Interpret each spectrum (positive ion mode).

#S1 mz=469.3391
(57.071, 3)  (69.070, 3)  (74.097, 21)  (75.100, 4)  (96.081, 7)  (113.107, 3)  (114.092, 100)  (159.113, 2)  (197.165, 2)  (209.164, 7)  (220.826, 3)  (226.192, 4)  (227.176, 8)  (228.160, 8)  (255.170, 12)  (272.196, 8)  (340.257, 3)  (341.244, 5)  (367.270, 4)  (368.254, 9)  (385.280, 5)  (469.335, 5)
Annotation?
Low-mass fragments fit 114.092 C6H12NO+, 96.081 C6H10N+, 74.097 C4H12N+. Candidate ion formulas, none certain: C24H45N4O5+ (58% of fragment height). Observed at 5.4 min.

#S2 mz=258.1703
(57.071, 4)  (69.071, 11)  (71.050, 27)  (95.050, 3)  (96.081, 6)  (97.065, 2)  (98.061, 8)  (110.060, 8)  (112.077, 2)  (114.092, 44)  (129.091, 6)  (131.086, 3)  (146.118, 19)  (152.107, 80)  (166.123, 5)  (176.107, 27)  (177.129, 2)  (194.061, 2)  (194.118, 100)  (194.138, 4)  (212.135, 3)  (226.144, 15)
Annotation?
C13H24NO4+; most likely C13H23NO4 as [M+H]+. No structure assigned. Class: Fatty Acyls. Confidence 0.85. Observed at 5.4 min.
Peak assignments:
m/z 69.071 C5H9+
m/z 71.050 C4H7O+
m/z 96.081 C6H10N+
m/z 98.061 C5H8NO+
m/z 110.060 C6H8NO+
m/z 114.092 C6H12NO+
m/z 129.091 C7H13O2+
m/z 146.118 C7H16NO2+
m/z 152.107 C9H14NO+
m/z 166.123 C10H16NO+ loss of C3H8O3
m/z 176.107 C11H14NO+ loss of C2H10O3
m/z 194.118 C11H16NO2+ loss of C2H8O2
m/z 226.144 C12H20NO3+ loss of CH4O

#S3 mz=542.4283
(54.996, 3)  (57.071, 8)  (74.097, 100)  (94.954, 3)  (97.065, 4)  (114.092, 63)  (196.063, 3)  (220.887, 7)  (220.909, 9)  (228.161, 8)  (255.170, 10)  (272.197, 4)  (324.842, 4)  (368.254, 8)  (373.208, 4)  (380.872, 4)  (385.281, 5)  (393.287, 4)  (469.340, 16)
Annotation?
Low-mass fragments fit 114.092 C6H12NO+, 74.097 C4H12N+. Observed at 5.4 min.

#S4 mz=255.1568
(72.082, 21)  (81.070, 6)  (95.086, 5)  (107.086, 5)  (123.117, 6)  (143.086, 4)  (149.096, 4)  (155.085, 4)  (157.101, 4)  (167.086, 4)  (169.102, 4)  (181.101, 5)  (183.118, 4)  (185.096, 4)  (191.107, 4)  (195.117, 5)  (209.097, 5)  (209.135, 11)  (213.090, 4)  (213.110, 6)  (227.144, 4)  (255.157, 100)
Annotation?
Tentative composition C12H24NaO4+. Another ion of the same compound would help confirm this. Observed at 5.4 min.

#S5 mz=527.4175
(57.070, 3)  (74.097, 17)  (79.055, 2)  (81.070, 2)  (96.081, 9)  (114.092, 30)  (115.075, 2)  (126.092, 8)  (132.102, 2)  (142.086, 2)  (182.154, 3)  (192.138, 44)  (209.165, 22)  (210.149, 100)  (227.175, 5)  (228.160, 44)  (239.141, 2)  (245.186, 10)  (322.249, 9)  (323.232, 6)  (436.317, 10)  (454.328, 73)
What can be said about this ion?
Low-mass fragments fit 126.092 C7H12NO+, 114.092 C6H12NO+, 96.081 C6H10N+, 74.097 C4H12N+. Observed at 5.4 min.

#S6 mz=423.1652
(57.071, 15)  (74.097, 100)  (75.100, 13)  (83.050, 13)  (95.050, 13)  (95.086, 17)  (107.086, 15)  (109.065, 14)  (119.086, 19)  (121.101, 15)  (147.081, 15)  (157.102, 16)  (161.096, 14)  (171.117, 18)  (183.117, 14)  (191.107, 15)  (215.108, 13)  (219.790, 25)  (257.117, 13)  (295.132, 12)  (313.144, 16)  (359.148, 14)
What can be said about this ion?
Tentative composition C21H27O9+. Confidence 0.88. Observed at 5.4 min.
Peak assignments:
m/z 57.071 C4H9+
m/z 83.050 C5H7O+
m/z 95.050 C6H7O+
m/z 95.086 C7H11+
m/z 107.086 C8H11+
m/z 109.065 C7H9O+
m/z 119.086 C9H11+
m/z 121.101 C9H13+
m/z 147.081 C10H11O+
m/z 157.102 C12H13+
m/z 161.096 C11H13O+
m/z 171.117 C13H15+
m/z 183.117 C14H15+
m/z 191.107 C12H15O2+
m/z 215.108 C14H15O2+
m/z 313.144 C19H21O4+

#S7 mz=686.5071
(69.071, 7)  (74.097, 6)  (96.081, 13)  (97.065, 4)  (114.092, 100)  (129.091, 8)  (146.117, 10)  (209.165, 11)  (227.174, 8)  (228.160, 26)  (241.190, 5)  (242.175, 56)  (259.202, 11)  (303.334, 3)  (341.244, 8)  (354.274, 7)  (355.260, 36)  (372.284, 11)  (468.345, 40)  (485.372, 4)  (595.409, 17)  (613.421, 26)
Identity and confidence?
C35H68N5O8+; most likely C35H64N4O8 as [M+NH4]+. No structure assigned. Confidence 0.75. Observed at 5.4 min.
Peak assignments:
m/z 69.071 C5H9+
m/z 74.097 C4H12N+
m/z 96.081 C6H10N+
m/z 114.092 C6H12NO+
m/z 129.091 C7H13O2+
m/z 146.117 C7H16NO2+
m/z 209.165 C12H21N2O+
m/z 228.160 C12H22NO3+
m/z 242.175 C13H24NO3+
m/z 259.202 C13H27N2O3+
m/z 355.260 C19H35N2O4+
m/z 468.345 C25H46N3O5+
m/z 485.372 C25H49N4O5+
m/z 595.409 C33H57NO8+•

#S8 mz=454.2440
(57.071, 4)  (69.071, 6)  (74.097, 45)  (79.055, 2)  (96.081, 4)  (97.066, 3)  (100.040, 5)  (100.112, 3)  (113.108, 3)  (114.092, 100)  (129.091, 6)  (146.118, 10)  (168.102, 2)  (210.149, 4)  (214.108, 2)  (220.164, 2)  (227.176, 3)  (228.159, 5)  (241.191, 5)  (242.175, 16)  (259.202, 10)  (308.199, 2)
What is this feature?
Low-mass fragments fit 146.118 C7H16NO2+, 129.091 C7H13O2+, 114.092 C6H12NO+, 74.097 C4H12N+, 69.071 C5H9+. Observed at 5.4 min.

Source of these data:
Source given for the study: environmental samples
Mass spectrometer: Q Exactive
Preparation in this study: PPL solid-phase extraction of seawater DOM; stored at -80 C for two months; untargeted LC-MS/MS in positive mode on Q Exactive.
Setting: shipboard incubation experiment
Method: LC-MS/MS positive mode, Q Exactive
Material: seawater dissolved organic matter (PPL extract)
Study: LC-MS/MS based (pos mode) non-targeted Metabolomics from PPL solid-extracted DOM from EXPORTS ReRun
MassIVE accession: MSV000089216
